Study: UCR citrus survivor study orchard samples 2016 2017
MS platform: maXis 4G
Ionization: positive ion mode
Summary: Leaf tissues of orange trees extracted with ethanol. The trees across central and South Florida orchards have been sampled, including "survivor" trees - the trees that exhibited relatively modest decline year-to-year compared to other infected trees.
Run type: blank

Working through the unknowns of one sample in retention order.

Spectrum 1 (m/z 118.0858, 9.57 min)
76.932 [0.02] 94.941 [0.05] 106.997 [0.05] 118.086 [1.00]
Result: Composition C5H12NO2+; not identified further. A better scan would help confirm this.

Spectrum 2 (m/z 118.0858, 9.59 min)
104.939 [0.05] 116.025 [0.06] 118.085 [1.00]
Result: Composition C5H12NO2+; not identified further. A better scan would help confirm this.

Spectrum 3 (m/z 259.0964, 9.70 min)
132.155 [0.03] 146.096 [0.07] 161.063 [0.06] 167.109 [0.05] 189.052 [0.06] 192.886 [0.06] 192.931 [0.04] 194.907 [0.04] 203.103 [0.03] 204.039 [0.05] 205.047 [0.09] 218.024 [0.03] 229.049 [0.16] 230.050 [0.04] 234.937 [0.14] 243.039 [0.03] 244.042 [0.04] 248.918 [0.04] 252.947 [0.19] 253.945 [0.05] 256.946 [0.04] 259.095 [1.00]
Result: Best ion formula, uncertain: C15H15O4+.

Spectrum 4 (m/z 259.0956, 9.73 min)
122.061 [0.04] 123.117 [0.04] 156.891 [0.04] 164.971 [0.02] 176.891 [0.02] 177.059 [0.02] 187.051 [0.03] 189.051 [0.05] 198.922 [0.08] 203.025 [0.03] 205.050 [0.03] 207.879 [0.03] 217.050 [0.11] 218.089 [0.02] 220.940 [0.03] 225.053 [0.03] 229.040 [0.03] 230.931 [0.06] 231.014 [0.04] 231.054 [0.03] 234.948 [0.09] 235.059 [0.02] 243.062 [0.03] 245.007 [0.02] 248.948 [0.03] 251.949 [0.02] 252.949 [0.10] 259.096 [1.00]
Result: Composition C15H15O4+; not identified further. A better scan would help confirm this.

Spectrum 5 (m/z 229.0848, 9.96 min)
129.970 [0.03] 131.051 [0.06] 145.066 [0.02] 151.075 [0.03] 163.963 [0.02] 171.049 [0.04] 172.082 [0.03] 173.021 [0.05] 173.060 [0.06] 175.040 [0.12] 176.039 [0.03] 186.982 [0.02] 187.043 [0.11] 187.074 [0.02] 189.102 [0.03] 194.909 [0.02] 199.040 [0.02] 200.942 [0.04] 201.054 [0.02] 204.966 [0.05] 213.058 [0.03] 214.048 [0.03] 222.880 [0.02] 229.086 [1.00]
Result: C14H13O3+; most likely C14H12O3 as [M+H]+. No structure assigned.

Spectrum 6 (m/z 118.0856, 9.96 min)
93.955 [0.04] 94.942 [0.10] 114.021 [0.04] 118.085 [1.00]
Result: Composition C5H12NO2+; not identified further. A better scan would help confirm this.

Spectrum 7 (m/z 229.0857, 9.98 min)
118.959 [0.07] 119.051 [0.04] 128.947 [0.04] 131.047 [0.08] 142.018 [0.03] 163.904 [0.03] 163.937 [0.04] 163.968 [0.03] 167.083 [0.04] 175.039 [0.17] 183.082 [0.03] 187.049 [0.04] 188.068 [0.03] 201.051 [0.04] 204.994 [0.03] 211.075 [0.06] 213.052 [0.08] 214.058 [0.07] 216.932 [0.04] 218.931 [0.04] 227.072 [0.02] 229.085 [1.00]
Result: Composition C14H13O3+; not identified further.

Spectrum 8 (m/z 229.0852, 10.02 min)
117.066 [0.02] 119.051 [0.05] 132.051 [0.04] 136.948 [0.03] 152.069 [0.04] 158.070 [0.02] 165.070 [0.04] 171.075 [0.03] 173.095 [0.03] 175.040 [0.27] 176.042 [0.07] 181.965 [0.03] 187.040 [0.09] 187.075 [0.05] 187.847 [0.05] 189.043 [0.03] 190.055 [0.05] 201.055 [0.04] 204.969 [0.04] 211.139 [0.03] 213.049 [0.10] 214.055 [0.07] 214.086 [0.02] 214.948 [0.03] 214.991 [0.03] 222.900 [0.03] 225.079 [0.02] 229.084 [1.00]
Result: Best ion formula, uncertain: C14H13O3+.

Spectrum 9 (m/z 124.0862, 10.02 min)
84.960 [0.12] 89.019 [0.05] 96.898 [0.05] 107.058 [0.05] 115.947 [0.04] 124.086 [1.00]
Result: Best ion formula, uncertain: C6H10N3+. A better scan would help confirm this.

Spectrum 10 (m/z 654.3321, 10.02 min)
147.114 [0.04] 181.028 [0.05] 185.136 [0.08] 186.992 [0.04] 307.379 [0.04] 325.235 [0.05][C19H33O4+] 336.928 [0.06] 337.027 [0.21] 337.107 [0.04] 376.026 [0.05] 393.090 [0.13] 413.146 [0.05] 473.341 [0.05] 477.560 [0.04] 484.257 [0.05] 485.738 [0.04] 507.778 [0.05] 525.172 [0.15] 539.104 [0.06] 580.788 [0.05] 581.245 [0.42][C29H43O8P2+] 582.240 [0.11][C28H42NO8P2+] 583.252 [0.07] 614.303 [0.05][C30H50NO8P2+] 637.306 [1.00][C33H51O8P2+] 638.068 [0.06] 638.210 [0.08] 638.310 [0.24]
Result: Best ion formula, uncertain: C33H54NO8P2+. The call may need more than this one scan.
Chance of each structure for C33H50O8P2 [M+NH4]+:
  CC(C)(C)c1ccc(OP2(=O)OCC3(CO2)COP(=O)(Oc2ccc(C(C)(C)C)cc2C(C)(C)C)OC3)c(C(C)(C)C)c1 (0.34)
  not listed (0.66)

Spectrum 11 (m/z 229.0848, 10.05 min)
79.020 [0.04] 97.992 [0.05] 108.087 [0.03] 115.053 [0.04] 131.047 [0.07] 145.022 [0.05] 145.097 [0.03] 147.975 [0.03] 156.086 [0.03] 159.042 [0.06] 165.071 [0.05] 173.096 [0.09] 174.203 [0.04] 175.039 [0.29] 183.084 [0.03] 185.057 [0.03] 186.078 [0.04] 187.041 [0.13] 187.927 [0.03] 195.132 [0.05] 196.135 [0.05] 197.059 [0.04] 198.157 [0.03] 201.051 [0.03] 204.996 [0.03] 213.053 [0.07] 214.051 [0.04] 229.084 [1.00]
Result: Best ion formula, uncertain: C14H13O3+.

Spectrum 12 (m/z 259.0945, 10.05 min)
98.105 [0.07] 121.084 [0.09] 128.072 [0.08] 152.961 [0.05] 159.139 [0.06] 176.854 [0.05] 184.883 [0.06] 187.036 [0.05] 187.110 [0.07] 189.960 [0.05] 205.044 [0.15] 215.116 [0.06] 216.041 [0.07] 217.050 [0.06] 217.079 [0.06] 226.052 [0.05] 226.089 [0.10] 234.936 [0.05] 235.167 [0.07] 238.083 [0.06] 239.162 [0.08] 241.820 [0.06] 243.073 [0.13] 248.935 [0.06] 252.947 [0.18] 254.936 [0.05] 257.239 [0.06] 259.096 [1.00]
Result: Best ion formula, uncertain: C15H15O4+. A better scan would help confirm this.

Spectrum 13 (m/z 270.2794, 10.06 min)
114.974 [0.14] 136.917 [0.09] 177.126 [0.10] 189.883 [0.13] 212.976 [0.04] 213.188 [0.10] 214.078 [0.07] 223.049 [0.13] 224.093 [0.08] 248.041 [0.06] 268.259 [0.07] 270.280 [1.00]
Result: Best ion formula, uncertain: C17H36NO+. A better scan would help confirm this.

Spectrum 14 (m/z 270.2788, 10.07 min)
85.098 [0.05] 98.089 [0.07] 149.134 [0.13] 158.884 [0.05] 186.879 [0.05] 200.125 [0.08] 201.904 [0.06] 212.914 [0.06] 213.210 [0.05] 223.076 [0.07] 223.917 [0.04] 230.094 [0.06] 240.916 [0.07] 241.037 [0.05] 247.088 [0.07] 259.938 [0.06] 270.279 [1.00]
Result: Best ion formula, uncertain: C17H36NO+. A better scan would help confirm this.

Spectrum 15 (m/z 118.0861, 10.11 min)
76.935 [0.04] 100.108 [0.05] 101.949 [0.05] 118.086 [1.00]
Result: Best ion formula, uncertain: C5H12NO2+.

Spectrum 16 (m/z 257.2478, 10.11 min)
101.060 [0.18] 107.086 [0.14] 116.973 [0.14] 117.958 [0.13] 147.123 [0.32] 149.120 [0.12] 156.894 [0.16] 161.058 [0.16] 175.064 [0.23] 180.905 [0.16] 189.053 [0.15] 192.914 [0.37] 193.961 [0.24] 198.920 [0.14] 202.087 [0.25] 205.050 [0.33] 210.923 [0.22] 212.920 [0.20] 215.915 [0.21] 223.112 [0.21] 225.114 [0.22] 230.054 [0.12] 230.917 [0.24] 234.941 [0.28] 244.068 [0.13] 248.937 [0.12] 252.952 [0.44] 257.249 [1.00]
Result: Composition C16H33O2+; not identified further. A better scan would help confirm this. Much of the strong signal is not assigned to this ion.

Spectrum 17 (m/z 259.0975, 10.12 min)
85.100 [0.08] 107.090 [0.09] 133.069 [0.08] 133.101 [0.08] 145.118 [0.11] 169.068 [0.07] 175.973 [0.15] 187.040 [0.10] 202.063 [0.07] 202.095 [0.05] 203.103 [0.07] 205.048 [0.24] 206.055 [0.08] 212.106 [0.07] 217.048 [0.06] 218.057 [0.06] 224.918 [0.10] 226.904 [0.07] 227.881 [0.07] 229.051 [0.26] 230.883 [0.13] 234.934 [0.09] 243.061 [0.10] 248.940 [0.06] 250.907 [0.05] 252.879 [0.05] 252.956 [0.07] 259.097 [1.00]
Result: Composition C15H15O4+; not identified further. A better scan would help confirm this.

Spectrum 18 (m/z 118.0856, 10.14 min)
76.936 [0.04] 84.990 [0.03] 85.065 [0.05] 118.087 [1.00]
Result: Best ion formula, uncertain: C5H12NO2+.

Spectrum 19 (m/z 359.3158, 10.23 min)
81.068 [0.07] 85.105 [0.21] 89.060 [0.15] 95.086 [0.14][C7H11+] 109.098 [0.07] 110.103 [0.12] 113.131 [0.13][C8H17+] 158.019 [0.09] 168.180 [0.09] 171.086 [0.07] 249.286 [0.10] 262.923 [0.09] 267.057 [0.10] 267.268 [1.00][C18H35O+] 270.918 [0.08] 271.837 [0.06] 285.291 [0.12] 313.952 [0.08] 328.912 [0.06] 336.079 [0.11] 336.186 [0.10] 341.266 [0.10] 341.305 [0.86][C21H41O3+] 341.396 [0.08] 342.310 [0.19] 342.707 [0.08] 345.919 [0.10] 356.878 [0.09]
Result: C21H43O4+; most likely C21H42O4 as [M+H]+. No structure assigned. Likely class: Glycerolipids.
